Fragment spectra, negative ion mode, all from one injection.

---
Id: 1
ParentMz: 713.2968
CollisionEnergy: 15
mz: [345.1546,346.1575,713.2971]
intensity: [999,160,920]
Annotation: Tentative formulas, best first: C29H49N2O18- 0.44; C31H54O14PS- 0.15. It comes off at 276 s.

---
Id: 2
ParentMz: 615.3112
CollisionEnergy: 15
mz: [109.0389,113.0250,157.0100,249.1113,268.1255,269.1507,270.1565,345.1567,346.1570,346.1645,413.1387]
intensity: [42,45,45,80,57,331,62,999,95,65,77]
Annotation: Composition C29H47N2O12-; not identified further. A better scan would help confirm this. It comes off at 278 s.
Assigned peaks: 413.1387: C14H25N2O12- | 346.1645: C19H24NO5- | 345.1567: C16H25O8- | 269.1507: C13H21N2O4- | 113.0250: C5H5O3-

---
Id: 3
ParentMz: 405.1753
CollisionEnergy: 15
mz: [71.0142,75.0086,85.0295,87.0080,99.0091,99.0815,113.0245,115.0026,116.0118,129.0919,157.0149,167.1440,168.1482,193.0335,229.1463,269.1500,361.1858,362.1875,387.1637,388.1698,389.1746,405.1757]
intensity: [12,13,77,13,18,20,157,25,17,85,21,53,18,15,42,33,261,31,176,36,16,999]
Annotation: Best ion formula, uncertain: C18H29O10-. It comes off at 278 s.
Assigned peaks: 405.1757: C18H29O10- precursor | 387.1637: C18H27O9- loss of H2O | 361.1858: C17H29O8- loss of CO2 | 229.1463: C12H21O4- loss of C6H8O6 | 167.1440: C11H19O- | 157.0149: C6H5O5- | 129.0919: C7H13O2- | 115.0026: C4H3O4- | 113.0245: C5H5O3- | 99.0815: C6H11O- | 99.0091: C4H3O3- | 87.0080: C3H3O3- | 85.0295: C4H5O2- | 75.0086: C2H3O3- | 71.0142: C3H3O2-

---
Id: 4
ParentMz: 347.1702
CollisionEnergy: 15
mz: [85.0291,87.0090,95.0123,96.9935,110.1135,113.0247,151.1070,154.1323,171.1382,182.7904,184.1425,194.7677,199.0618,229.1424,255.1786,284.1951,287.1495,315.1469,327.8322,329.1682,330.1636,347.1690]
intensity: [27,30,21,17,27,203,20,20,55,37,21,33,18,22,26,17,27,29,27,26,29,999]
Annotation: Best ion formula, uncertain: C16H27O8-. It comes off at 279 s.
Assigned peaks: 347.1690: C16H27O8- precursor | 315.1469: C15H23O7- loss of CH4O | 287.1495: C14H23O6- loss of C2H4O2 | 199.0618: C9H11O5- loss of C7H16O3 | 171.1382: C10H19O2- loss of C6H8O6 | 113.0247: C5H5O3- | 96.9935: C4HO3- | 87.0090: C3H3O3- | 85.0291: C4H5O2-

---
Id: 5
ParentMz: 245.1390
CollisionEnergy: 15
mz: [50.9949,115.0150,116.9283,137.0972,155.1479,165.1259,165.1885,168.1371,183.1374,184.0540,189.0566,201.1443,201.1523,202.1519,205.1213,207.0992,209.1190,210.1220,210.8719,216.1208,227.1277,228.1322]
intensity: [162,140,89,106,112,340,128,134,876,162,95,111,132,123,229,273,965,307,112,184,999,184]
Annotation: C12H21O5-; most likely C12H22O5 as [M-H]-. No structure assigned. It comes off at 280 s.

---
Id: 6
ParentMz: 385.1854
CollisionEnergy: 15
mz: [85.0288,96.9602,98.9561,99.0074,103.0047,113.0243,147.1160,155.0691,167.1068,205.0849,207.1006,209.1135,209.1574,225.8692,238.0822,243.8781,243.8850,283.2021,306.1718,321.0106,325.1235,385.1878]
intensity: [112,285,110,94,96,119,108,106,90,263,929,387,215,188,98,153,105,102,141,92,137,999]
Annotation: No annotation. It comes off at 281 s.

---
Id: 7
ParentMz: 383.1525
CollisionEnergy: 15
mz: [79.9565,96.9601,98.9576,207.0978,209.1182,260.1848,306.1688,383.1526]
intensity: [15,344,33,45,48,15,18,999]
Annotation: C19H27O6S-; most likely C19H28O6S as [M-H]-. No structure assigned. Class: Steroids and steroid derivatives. It comes off at 281 s.
Assigned peaks: 383.1526: C19H27O6S- precursor | 209.1182: C12H17O3- loss of C7H10O3S | 96.9601: HO4S-
Candidates for C19H28O6S [M-H]-, with the chance of each: 10% 3beta-sulfooxy-16alpha-hydroxy-androst-5-en-17-one, CC12CCC3C(CC=C4CC(OS(=O)(=O)O)CCC43C)C1CC(O)C2=O | 6% CC12CCC3C(C(O)C=C4CC(OS(=O)(=O)O)CCC43C)C1CCC2=O | 5% 11-ketoetiocholanolone sulfate, CC12CC(=O)C3C(CCC4CC(OS(=O)(=O)O)CCC43C)C1CCC2=O | 4% 19-hydroxy-17-oxoandrost-5-en-3-yl sulfuric acid, CC12CCC3C(CC=C4CC(OS(=O)(=O)O)CCC43CO)C1CCC2=O | 4% CC12CCC3C(CC=C4CC(O)(OS(=O)(=O)O)CCC43C)C1CCC2=O | 71% something else

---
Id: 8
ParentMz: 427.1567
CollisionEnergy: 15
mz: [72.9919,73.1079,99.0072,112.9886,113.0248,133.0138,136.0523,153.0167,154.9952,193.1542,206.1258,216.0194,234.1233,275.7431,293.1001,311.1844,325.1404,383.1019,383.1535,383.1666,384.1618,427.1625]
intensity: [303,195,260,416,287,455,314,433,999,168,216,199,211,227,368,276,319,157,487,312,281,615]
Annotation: Best ion formula, uncertain: C18H28NaO10-. This ion alone may not settle the call. It comes off at 282 s.
Assigned peaks: 427.1625: C18H28NaO10- precursor | 383.1666: C17H28NaO8- loss of CO2 | 293.1001: C13H18NaO6- loss of C5H10O4 | 154.9952: C4H4NaO5- | 153.0167: C5H6NaO4- | 133.0138: C4H5O5- | 113.0248: C5H5O3- | 112.9886: C4HO4- | 99.0072: C2H4NaO3-

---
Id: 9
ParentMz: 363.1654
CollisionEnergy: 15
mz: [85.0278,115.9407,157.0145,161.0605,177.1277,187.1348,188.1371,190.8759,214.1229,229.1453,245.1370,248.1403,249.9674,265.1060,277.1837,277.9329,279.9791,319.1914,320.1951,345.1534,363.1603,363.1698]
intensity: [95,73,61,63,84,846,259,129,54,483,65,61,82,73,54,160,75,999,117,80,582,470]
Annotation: Best ion formula, uncertain: C16H27O9-. This ion alone may not settle the call. It comes off at 285 s.

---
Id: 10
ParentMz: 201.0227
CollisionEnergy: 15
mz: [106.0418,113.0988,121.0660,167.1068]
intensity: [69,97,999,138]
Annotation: C8H9O4S-; most likely C8H10O4S as [M-H]-. No structure assigned. It comes off at 285 s.
Assigned peaks: 121.0660: C8H9O- loss of SO3
Candidates for C8H10O4S [M-H]-, with the chance of each: 9% 4-ethylphenyl hydrogen sulfate, CCc1ccc(OS(=O)(=O)O)cc1 | 8% 3-ethylphenyl sulfate, CCc1cccc(OS(=O)(=O)O)c1 | 83% something else

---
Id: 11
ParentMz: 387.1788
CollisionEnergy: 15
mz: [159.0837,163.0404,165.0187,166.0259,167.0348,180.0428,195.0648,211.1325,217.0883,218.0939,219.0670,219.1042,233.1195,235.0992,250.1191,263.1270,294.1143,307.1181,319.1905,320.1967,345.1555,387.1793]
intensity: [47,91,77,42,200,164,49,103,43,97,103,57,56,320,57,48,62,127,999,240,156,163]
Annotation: Best ion formula, uncertain: C20H28NaO6-. This ion alone may not settle the call. It comes off at 289 s.
Assigned peaks: 387.1793: C20H28NaO6- precursor | 235.0992: C13H15O4- loss of C7H13NaO2 | 233.1195: C14H17O3- loss of C6H11NaO3 | 219.1042: C13H15O3- loss of C7H13NaO3 | 219.0670: C12H11O4- loss of C8H17NaO2 | 217.0883: C13H13O3- loss of C7H15NaO3 | 167.0348: C8H7O4- | 165.0187: C8H5O4- | 163.0404: C9H7O3-

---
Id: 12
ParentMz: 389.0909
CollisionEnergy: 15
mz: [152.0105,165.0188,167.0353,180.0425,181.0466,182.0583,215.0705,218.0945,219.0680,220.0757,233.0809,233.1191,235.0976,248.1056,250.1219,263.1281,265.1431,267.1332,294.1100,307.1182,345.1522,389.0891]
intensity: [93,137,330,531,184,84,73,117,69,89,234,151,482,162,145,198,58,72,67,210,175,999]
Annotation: C16H21O9S-; most likely C16H22O9S as [M-H]-. No structure assigned. It comes off at 293 s.
Assigned peaks: 389.0891: C16H21O9S- precursor | 307.1182: C16H19O6- loss of H2O3S | 265.1431: C15H21O4- loss of CO5S | 263.1281: C15H19O4- loss of CH2O5S | 235.0976: C13H15O4- loss of C3H6O5S | 233.1191: C14H17O3- loss of C2H4O6S | 233.0809: C13H13O4- loss of C3H8O5S | 215.0705: C13H11O3- loss of C3H10O6S | 167.0353: C8H7O4- | 165.0188: C8H5O4-
Candidates for C16H22O9S [M-H]-, with the chance of each: 10% COc1c(O)c(C)c(CC=C(C)CCC(=O)O)c(OS(=O)(=O)O)c1OC | 90% something else

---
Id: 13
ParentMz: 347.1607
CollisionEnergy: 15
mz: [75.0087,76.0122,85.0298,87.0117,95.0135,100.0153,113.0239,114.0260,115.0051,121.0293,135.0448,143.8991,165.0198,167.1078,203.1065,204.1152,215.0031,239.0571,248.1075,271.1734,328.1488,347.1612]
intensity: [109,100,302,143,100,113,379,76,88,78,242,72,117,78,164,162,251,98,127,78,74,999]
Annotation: No confident match or formula. It comes off at 293 s.

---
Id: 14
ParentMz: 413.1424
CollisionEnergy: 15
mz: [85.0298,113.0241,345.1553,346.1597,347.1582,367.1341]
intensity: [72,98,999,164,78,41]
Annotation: Best ion formula, uncertain: C17H26NaO10-. This ion alone may not settle the call. It comes off at 295 s.
Assigned peaks: 113.0241: C5H5O3- | 85.0298: C4H5O2-

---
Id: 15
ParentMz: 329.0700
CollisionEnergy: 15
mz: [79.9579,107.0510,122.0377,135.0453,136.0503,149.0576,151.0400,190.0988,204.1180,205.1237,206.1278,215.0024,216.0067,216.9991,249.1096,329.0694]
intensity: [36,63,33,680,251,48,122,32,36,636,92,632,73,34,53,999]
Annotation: C14H17O7S-; most likely C14H18O7S as [M-H]-. No structure assigned. It comes off at 296 s.
Assigned peaks: 329.0694: C14H17O7S- precursor | 215.0024: C8H7O5S- loss of C6H10O2 | 205.1237: C13H17O2- loss of CO5S | 151.0400: C8H7O3- loss of C6H10O4S | 135.0453: C8H7O2- loss of C6H10O5S | 107.0510: C7H7O-
Candidates for C14H18O7S [M-H]-, with the chance of each: 47% delta-CEHC sulfate, Cc1cc(OS(=O)(=O)O)cc2c1OC(C)(CCC(=O)O)CC2 | 53% something else

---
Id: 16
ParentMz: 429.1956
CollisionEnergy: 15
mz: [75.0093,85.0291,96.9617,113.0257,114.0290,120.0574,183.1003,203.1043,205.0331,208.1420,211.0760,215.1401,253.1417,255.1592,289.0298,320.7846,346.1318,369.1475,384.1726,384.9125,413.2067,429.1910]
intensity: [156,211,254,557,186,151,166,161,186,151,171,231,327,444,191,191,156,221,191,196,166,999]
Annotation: Losses from the precursor: CH3NO to 384.1726. The spectrum may be mixed. It comes off at 298 s.

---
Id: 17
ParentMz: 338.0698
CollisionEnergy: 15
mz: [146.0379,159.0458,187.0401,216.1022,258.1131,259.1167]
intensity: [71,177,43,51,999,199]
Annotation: Losses from the precursor: SO3 to 258.1131. Tentative formulas, best first: C15H16NO6S- 0.61. Top candidate: [M-H]- of C15H17NO6S. Assuming C15H16NO6S-: main product ions: 258.1131 C15H16NO3-, 216.1022 C13H14NO2-, 187.0401 C11H7O3-, 159.0458 C10H7O2-. It comes off at 299 s.

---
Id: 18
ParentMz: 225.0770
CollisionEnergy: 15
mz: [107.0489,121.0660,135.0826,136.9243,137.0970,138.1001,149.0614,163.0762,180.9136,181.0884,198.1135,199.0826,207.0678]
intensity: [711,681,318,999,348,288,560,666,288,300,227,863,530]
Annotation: Best ion formula, uncertain: C11H13O5-. It comes off at 300 s.
Assigned peaks: 207.0678: C11H11O4- loss of H2O | 181.0884: C10H13O3- loss of CO2 | 163.0762: C10H11O2- loss of CH2O3 | 149.0614: C9H9O2- loss of C2H4O3 | 137.0970: C9H13O- loss of C2O4 | 135.0826: C9H11O- loss of C2H2O4 | 121.0660: C8H9O- loss of C3H4O4 | 107.0489: C7H7O- loss of C4H6O4
Candidates for C11H14O5 [M-H]-, with the chance of each: 14% 2-(2-carboxyethyl)-5-ethyl-4-methylfuran-3-carboxylic acid, CCc1oc(CCC(=O)O)c(C(=O)O)c1C | 10% massarigenin B, C=C1OC(=O)C2(C(C)CCC(=O)C2O)C1O | 8% 3,4-dimethyl-5-carboxymethyl-2-furanpropanoic acid, Cc1c(CCC(=O)O)oc(CC(=O)O)c1C | 68% something else

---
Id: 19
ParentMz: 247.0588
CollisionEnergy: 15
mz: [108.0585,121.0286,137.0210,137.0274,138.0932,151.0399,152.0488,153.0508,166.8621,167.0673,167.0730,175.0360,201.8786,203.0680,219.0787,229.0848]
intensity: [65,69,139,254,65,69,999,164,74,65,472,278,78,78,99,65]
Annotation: Best ion formula, uncertain: C11H12NaO5-. This ion alone may not settle the call. It comes off at 302 s.
Assigned peaks: 203.0680: C10H12NaO3- loss of CO2 | 167.0730: C9H11O3- loss of C2HNaO2 | 151.0399: C8H7O3- loss of C3H5NaO2 | 137.0210: C5H6NaO3- loss of C6H6O2

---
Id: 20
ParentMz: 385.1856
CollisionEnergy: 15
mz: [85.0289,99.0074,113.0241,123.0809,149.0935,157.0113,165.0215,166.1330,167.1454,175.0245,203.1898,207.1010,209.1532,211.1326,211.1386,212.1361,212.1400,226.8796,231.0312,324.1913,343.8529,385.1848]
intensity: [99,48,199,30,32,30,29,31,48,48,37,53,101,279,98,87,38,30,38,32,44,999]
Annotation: Losses from the precursor: C6H8O6 to 209.1532. It comes off at 303 s.

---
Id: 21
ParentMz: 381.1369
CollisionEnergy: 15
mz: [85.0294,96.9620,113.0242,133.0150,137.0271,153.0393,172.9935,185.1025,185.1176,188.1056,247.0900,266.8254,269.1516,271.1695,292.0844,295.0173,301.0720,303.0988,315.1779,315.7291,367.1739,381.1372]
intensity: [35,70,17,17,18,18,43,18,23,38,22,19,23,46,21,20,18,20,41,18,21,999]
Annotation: No annotation. It comes off at 303 s.

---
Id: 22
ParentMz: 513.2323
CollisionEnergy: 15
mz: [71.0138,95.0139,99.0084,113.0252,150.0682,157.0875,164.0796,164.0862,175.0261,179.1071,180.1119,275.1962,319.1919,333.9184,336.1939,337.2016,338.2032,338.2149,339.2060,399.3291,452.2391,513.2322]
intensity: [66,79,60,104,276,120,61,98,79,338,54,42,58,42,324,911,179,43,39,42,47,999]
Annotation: Losses from the precursor: C6H8O6 to 337.2016. It comes off at 304 s.

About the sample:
Mass spectrometer: Waters SYNAPT G2-S
